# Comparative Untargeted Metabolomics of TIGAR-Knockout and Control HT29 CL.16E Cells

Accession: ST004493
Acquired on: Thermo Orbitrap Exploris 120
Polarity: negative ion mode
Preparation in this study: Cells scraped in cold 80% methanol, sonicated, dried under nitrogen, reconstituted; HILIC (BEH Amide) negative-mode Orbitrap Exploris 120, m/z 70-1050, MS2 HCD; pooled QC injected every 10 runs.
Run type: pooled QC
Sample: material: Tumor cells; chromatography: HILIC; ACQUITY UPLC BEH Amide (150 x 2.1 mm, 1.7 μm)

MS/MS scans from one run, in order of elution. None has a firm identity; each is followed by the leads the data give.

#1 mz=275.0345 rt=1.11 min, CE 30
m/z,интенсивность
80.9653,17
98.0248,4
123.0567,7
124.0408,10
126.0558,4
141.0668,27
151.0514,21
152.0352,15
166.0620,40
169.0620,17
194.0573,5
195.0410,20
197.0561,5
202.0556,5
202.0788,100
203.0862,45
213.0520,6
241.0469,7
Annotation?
By mass alone: 169.0620 C7H9N2O3-, 141.0668 C6H9N2O2-, 124.0408 C6H6NO2-.

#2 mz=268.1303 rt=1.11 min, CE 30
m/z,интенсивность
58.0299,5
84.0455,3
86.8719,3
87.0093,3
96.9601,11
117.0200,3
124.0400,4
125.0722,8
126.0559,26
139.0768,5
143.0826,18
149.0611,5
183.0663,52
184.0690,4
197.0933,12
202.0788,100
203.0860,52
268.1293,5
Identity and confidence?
By mass alone: 143.0826 C6H11N2O2-, 126.0559 C6H8NO2-, 125.0722 C6H9N2O-.

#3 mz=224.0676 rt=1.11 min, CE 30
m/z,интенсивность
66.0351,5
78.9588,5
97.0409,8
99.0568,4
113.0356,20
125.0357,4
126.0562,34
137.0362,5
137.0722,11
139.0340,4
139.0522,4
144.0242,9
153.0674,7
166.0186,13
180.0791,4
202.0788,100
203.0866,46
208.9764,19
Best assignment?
Tentative composition C9H10N3O4-. Some main peaks are unassigned, so the spectrum may be mixed.

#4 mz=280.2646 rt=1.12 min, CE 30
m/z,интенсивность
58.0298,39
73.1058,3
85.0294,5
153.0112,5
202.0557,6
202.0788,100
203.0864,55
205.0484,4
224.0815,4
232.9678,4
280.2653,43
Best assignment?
Ion formula C18H34NO-; adduct and structure open. This scan alone may not settle the call. Some main peaks are unassigned, so the spectrum may be mixed.

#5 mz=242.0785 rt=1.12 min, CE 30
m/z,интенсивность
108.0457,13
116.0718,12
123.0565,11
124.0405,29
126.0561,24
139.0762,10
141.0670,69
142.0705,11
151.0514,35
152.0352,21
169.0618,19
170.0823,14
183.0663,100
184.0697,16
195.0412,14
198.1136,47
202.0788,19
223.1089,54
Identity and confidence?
Tentative composition C9H12N3O5-. The spectrum may be mixed.

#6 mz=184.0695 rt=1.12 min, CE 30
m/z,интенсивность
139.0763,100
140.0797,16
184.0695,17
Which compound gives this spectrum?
Ion C9H11O4-, likely [M-H]- of C9H12O4; structure open. What was isolated is the M+1 isotope of that ion.

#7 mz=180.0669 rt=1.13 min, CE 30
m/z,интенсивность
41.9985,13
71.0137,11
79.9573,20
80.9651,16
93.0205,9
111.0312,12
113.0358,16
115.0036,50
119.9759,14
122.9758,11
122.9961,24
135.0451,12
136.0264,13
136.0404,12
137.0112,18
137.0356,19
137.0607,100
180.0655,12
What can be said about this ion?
Precursor loses HNCO to 137.0607. Tentative composition C9H10NO3-. The spectrum may be mixed.

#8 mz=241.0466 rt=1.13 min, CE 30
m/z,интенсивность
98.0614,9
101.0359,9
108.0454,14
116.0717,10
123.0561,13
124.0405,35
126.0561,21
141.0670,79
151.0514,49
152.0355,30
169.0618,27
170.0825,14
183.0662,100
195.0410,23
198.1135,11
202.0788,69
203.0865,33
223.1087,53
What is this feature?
Ion formula C9H9N2O6-; adduct and structure open. The spectrum may be mixed.

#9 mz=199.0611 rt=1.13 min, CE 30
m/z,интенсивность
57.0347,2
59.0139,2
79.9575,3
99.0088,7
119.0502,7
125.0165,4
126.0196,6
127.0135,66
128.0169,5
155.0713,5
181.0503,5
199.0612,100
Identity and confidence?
Ion formula C9H11O5-; adduct and structure open. This scan alone may not settle the call.

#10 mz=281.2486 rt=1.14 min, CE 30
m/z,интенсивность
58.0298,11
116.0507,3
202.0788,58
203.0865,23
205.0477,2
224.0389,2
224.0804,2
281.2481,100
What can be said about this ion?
Ion formula C18H33O2-; adduct and structure open.

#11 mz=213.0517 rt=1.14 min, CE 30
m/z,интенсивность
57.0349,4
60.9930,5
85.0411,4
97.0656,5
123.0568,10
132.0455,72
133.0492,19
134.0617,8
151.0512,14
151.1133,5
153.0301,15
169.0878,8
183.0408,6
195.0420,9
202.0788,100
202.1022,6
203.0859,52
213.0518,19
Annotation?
Ion formula C8H9N2O5-; adduct and structure open. This scan alone may not settle the call. The spectrum may be mixed.

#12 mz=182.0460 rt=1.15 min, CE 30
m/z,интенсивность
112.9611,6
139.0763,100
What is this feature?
Tentative composition C8H8NO4-. Another ion of the same compound would help confirm this. Some main peaks are unassigned, so the spectrum may be mixed. The spectrum may be mixed.

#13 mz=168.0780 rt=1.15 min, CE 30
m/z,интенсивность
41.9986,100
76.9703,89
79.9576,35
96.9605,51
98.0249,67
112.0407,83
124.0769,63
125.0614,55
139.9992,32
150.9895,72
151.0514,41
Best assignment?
Precursor loses NH3 to 151.0514. Ion C7H10N3O2-, likely [M-H]- of C7H11N3O2; structure open. The spectrum may be mixed.

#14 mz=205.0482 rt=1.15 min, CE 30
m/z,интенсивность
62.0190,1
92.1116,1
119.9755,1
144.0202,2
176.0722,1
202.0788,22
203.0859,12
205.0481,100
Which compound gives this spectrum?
Ion formula C9H10NaO4-; adduct and structure open. Another ion of the same compound would help confirm this.

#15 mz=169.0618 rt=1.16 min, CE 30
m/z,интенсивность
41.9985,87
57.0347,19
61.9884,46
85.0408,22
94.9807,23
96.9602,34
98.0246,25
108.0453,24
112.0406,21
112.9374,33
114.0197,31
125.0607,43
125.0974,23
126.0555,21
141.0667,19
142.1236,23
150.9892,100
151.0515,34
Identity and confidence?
Precursor loses H2O to 151.0515. Tentative composition C7H9N2O3-. The spectrum may be mixed.

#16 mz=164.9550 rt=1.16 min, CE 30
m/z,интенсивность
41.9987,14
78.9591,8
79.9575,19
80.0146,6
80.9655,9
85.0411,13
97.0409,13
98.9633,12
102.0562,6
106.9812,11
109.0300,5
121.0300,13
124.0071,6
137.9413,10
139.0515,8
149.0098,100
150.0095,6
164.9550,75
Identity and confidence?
Unknown. The spectrum may be mixed.

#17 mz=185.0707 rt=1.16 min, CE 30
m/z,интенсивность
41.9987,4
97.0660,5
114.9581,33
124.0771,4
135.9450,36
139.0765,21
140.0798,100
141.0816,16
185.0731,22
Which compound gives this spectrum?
By mass alone: 139.0765 C8H11O2-. The spectrum may be mixed.

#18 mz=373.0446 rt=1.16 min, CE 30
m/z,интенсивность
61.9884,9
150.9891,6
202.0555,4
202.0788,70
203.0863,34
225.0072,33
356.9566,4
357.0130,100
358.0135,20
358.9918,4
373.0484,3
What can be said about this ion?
Formula candidates: C13H14N2O9P- 0.10.

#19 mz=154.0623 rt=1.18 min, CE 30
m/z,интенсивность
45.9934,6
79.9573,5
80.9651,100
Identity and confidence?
Tentative composition C6H8N3O2-. This scan alone may not settle the call. Some main peaks are unassigned, so the spectrum may be mixed. The spectrum may be mixed.

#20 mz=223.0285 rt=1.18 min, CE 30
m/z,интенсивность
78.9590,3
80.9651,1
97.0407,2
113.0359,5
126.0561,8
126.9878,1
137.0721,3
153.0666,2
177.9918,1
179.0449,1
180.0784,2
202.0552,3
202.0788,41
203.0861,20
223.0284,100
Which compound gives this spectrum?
Unknown.

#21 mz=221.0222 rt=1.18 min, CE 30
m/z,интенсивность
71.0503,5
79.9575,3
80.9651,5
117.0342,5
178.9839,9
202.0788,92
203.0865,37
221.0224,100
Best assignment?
By mass alone: 117.0342 C8H5O-, 71.0503 C4H7O-.

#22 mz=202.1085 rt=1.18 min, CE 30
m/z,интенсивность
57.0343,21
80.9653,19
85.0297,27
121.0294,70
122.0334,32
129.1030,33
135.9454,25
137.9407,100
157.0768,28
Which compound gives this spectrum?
Tentative composition C9H16NO4-. The spectrum may be mixed.

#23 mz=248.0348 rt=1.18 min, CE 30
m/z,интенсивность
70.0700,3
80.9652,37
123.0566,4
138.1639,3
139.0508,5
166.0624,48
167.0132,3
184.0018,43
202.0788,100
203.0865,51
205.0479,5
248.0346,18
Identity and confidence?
Ion C7H10N3O5S-, likely [M-H]- of C7H11N3O5S; structure open. The spectrum may be mixed.

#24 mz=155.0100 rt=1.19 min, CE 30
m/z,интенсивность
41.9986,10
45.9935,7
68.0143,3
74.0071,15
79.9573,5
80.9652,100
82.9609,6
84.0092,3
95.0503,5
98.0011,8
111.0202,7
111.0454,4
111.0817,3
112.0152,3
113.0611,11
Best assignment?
By mass alone: 111.0202 C4H3N2O2-. The spectrum may be mixed.

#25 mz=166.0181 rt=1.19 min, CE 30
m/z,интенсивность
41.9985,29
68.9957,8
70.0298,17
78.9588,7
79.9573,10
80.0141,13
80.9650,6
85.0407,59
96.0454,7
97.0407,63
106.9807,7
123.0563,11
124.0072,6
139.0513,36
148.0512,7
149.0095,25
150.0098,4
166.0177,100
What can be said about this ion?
Tentative composition C4H8NO4S-. The spectrum may be mixed.
